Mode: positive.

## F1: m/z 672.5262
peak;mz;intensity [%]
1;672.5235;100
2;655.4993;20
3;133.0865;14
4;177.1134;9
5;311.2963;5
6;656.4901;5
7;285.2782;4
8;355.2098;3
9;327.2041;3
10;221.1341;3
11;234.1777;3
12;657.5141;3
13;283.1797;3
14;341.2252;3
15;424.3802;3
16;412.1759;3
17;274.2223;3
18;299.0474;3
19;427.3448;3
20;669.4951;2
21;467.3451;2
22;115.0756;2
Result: Tentative composition C34H74NO11+. This scan alone may not settle the call. Retention time: 430 s.
Peak formulas, by exact mass: m/z 115.0756 C6H11O2+; m/z 133.0865 C6H13O3+; m/z 177.1134 C11H15NO+•; m/z 283.1797 C15H25NO4+•; m/z 285.2782 C18H37O2+; m/z 311.2963 C20H39O2+; m/z 327.2041 C17H29NO5+•; m/z 355.2098 C19H31O6+; m/z 655.4993 C34H71O11+; m/z 656.4901 C33H70NO11+; m/z 672.5235 C34H74NO11+ (precursor)

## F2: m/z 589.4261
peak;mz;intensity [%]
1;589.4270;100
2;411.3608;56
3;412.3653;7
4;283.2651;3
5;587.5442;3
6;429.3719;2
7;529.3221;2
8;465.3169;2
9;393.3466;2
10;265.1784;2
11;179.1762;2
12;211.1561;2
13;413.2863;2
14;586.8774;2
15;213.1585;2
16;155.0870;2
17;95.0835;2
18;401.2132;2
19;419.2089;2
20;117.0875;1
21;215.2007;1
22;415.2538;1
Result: [M+Na]+ of C30H62O9; a weak lead is CCCCCCCCCCCCCCOCCOCCOCCOCCOCCOCCOCCOCCO or something close to it. Another ion of the same compound would help confirm this. Retention time: 431 s.
Peak formulas, by exact mass: m/z 283.2651 C18H35O2+; m/z 589.4270 C30H62NaO9+ (precursor)

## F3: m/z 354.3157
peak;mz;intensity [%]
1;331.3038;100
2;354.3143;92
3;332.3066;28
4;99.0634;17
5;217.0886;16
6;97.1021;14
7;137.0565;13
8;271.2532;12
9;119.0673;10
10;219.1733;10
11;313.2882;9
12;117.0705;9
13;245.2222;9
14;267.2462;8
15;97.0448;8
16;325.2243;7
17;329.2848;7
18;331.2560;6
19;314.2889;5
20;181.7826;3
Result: Low-mass fragments fit 117.0705 C9H9+, 97.1021 C7H13+. Retention time: 431 s.

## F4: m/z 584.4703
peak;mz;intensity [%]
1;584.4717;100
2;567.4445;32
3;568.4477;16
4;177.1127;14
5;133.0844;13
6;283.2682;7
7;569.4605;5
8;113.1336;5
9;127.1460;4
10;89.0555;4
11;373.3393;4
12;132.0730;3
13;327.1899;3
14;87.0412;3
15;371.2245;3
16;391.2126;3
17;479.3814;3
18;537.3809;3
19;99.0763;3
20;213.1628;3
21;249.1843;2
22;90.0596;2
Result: Likely CCCCCCCCCCCCCCOCCOCCOCCOCCOCCOCCOCCOCCO or a close isomer (C30H62O9, [M+NH4]+). Retention time: 432 s.

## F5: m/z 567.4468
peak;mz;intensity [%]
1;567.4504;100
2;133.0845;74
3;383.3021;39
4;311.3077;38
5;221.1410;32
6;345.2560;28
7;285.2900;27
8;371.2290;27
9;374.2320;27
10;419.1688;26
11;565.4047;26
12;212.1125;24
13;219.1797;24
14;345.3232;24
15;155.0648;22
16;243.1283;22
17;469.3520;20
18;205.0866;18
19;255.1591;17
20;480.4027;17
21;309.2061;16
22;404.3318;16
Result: Composition C30H63O9+; not identified further. This scan alone may not settle the call. Retention time: 432 s.

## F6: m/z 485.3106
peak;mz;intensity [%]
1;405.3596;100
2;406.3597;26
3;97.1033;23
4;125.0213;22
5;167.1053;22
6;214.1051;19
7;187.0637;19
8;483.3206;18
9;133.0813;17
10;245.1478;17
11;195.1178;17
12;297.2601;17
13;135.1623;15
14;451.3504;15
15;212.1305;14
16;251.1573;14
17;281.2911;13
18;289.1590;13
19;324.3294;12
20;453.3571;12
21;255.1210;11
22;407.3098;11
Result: Tentative composition C23H49O8S+. This scan alone may not settle the call. Some main peaks are unassigned, so the spectrum may be mixed. Retention time: 432 s.

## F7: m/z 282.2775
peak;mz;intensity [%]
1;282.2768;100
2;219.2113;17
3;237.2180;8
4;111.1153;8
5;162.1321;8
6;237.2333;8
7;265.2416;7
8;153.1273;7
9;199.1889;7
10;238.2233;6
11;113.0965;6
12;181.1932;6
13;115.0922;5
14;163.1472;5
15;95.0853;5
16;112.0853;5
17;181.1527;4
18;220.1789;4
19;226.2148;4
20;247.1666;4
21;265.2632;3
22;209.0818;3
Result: Composition C18H36NO+; not identified further. This scan alone may not settle the call. Retention time: 433 s.

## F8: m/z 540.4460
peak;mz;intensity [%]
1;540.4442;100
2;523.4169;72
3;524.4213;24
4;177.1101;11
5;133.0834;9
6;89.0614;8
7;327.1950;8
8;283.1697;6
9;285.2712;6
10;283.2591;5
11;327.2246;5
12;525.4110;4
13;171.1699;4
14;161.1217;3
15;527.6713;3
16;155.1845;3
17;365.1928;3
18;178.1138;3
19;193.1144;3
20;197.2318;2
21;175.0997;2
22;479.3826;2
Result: Tentative composition C28H62NO8+. Another ion of the same compound would help confirm this. Retention time: 433 s.
Peak formulas, by exact mass: m/z 523.4169 C28H59O8+; m/z 540.4442 C28H62NO8+ (precursor)

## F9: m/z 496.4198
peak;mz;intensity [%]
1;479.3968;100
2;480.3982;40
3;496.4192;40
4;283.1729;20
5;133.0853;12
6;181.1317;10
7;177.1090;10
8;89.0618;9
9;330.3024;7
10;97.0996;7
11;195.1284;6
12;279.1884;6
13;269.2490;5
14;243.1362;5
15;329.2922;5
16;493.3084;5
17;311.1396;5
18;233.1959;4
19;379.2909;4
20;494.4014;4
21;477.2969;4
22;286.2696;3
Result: Tentative composition C26H58NO7+. Another ion of the same compound would help confirm this. Retention time: 434 s.
Peak formulas, by exact mass: m/z 269.2490 C17H33O2+; m/z 283.1729 C12H27O7+; m/z 479.3968 C26H55O7+; m/z 496.4192 C26H58NO7+ (precursor)

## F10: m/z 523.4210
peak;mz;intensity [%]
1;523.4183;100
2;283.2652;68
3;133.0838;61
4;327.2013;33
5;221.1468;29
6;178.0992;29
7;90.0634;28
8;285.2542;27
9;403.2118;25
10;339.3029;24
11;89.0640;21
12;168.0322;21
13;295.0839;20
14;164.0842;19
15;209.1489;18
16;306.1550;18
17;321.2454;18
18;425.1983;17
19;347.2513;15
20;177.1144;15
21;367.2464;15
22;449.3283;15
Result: Tentative composition C28H59O8+. This scan alone may not settle the call. Some main peaks are unassigned, so the spectrum may be mixed. Retention time: 434 s.

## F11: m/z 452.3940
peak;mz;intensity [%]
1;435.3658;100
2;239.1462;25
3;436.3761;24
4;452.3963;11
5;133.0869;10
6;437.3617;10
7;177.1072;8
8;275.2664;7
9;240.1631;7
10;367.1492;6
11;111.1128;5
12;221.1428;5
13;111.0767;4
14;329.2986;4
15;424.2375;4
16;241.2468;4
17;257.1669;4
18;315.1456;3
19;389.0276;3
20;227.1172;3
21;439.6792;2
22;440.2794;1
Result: Tentative composition C24H54NO6+. Another ion of the same compound would help confirm this. Retention time: 435 s.
Peak formulas, by exact mass: m/z 435.3658 C24H51O6+; m/z 452.3963 C24H54NO6+ (precursor)

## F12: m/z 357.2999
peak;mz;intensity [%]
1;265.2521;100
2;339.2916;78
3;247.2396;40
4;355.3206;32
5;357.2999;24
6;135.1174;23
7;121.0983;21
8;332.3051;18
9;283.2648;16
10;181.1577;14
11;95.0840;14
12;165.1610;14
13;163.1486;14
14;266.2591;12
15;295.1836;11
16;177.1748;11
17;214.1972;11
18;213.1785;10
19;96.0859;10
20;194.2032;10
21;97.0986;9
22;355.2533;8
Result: Likely formula C21H40O4 ([M+H]+, ion C21H41O4+). Likely class: Glycerolipids. Retention time: 435 s.
Peak formulas, by exact mass: m/z 135.1174 C10H15+; m/z 163.1486 C12H19+; m/z 181.1577 C12H21O+; m/z 265.2521 C18H33O+; m/z 283.2648 C18H35O2+; m/z 339.2916 C21H39O3+; m/z 357.2999 C21H41O4+ (precursor)

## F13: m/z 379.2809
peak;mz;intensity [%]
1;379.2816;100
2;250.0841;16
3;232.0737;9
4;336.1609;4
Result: Composition C21H40NaO4+; not identified further. Another ion of the same compound would help confirm this. Retention time: 435 s.

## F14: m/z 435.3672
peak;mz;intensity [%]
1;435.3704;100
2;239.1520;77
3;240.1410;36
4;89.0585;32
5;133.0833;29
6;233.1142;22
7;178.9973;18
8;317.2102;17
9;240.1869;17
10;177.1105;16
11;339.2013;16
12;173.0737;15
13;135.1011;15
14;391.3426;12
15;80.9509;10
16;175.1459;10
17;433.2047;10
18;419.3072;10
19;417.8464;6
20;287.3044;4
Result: Tentative composition C24H51O6+. Some main peaks are unassigned, so the spectrum may be mixed. Retention time: 435 s.

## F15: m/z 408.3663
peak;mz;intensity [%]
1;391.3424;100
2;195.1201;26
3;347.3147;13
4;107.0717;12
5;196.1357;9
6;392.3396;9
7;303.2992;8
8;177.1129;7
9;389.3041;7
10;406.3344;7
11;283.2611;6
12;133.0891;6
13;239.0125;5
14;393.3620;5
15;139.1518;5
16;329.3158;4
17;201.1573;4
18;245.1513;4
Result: Likely formula C22H46O5 ([M+NH4]+, ion C22H50NO5+). This scan alone may not settle the call. Retention time: 437 s.
Possible structures for C22H46O5 [M+NH4]+ (probability): 2-[2-[2-(2-tetradecoxyethoxy)ethoxy]ethoxy]ethanol, CCCCCCCCCCCCCCOCCOCCOCCOCCO 0.33; none of these 0.67
Peak formulas, by exact mass: m/z 347.3147 C20H43O4+; m/z 391.3424 C22H47O5+; m/z 392.3396 C21H46NO5+

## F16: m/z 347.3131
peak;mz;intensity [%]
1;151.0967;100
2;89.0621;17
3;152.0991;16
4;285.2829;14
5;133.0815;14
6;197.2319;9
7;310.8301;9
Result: [M+H]+ of C20H42O4; a weak lead is 2-[2-(2-tetradecoxyethoxy)ethoxy]ethanol, CCCCCCCCCCCCCCOCCOCCOCCO or something close to it. This scan alone may not settle the call. Retention time: 438 s.
Possible structures for C20H42O4 [M+H]+ (probability): 2-[2-(2-tetradecoxyethoxy)ethoxy]ethanol, CCCCCCCCCCCCCCOCCOCCOCCO 0.65; none of these 0.35
Peak formulas, by exact mass: m/z 151.0967 C6H15O4+

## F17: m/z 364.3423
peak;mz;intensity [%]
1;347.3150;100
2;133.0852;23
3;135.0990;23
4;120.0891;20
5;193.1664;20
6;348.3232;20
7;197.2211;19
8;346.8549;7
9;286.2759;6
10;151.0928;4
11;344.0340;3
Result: Likely formula C20H42O4 ([M+NH4]+, ion C20H46NO4+). This scan alone may not settle the call. Retention time: 439 s.
Possible structures for C20H42O4 [M+NH4]+ (probability): 2-[2-(2-tetradecoxyethoxy)ethoxy]ethanol, CCCCCCCCCCCCCCOCCOCCOCCO 0.36; CC(C)CCCCCCCCCCCOCCOCCOCCO (in silico) 0.03; none of these 0.61
Peak formulas, by exact mass: m/z 286.2759 C17H36NO2+; m/z 347.3150 C20H43O4+

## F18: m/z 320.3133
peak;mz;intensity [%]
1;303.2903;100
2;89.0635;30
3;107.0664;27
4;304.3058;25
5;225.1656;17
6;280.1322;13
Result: Tentative composition C18H42NO3+. This scan alone may not settle the call. Retention time: 439 s.

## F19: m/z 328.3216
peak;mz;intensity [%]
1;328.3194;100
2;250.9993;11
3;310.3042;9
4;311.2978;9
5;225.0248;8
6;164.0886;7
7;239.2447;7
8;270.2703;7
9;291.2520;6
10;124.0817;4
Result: Composition C20H42NO2+; not identified further. Retention time: 442 s.

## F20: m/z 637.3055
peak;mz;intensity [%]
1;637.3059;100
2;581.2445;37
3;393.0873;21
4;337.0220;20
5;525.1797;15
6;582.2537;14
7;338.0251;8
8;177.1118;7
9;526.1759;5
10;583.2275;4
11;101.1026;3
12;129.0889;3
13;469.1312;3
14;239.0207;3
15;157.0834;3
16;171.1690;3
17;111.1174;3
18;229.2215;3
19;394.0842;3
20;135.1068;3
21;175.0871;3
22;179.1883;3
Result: Tentative composition C23H46N6NaO13+. This scan alone may not settle the call. Retention time: 444 s.
Possible structures for C23H46N6O13 [M+Na]+ (probability): Neomycin, NCC1OC(OC2C(CO)OC(OC3C(O)C(N)CC(N)C3OC3OC(CN)C(O)C(O)C3N)C2O)C(N)C(O)C1O 0.14; none of these 0.86
Peak formulas, by exact mass: m/z 111.1174 C8H15+; m/z 175.0871 C10H11N2O+; m/z 394.0842 C9H17N5NaO11+; m/z 525.1797 C15H30N6NaO13+; m/z 637.3059 C23H46N6NaO13+ (precursor)

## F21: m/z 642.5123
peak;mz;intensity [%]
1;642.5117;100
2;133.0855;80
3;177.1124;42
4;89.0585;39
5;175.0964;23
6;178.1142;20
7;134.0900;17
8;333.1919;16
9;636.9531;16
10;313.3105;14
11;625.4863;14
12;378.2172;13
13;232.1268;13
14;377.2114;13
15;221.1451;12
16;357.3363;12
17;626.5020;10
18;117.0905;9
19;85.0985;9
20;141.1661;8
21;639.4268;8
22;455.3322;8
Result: Tentative composition C33H72NO10+. Retention time: 449 s.
Possible structures for C33H68O10 [M+NH4]+ (probability): CCCCCCCCCCCCCCCOCCOCCOCCOCCOCCOCCOCCOCCOCCO 0.15; none of these 0.85
Peak formulas, by exact mass: m/z 89.0585 C4H9O2+; m/z 117.0905 C6H13O2+; m/z 133.0855 C6H13O3+; m/z 175.0964 C8H15O4+; m/z 177.1124 C8H17O4+; m/z 313.3105 C20H41O2+; m/z 333.1919 C16H29O7+; m/z 625.4863 C33H69O10+; m/z 642.5117 C33H72NO10+ (precursor)

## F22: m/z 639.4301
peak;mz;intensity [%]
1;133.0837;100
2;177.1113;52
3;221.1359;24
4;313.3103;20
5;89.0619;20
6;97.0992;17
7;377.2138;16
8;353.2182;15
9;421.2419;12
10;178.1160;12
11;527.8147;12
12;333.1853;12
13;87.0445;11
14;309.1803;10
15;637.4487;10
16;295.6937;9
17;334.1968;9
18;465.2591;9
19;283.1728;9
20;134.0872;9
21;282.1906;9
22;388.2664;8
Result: Low-mass fragments fit 87.0445 C4H7O2+. Retention time: 450 s.

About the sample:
Species: Homo sapiens
Instrument: maXis
Preparation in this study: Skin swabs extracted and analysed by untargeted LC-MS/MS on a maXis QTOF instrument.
Material: skin swab
Clinical group: healthy
Title: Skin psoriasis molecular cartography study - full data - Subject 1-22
